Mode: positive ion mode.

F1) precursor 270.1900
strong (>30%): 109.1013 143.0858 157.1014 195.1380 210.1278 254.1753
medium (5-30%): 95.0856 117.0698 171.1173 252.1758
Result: By mass alone: 109.1013 C8H13+, 95.0856 C7H11+. Retention time: 176 s.

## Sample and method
Source given for the study: environmental samples
Acquired on: Q Exactive
Preparation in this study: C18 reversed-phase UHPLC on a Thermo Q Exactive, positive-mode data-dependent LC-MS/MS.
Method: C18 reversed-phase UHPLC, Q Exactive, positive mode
Dataset: EMP 500 Metabolomics
Accession: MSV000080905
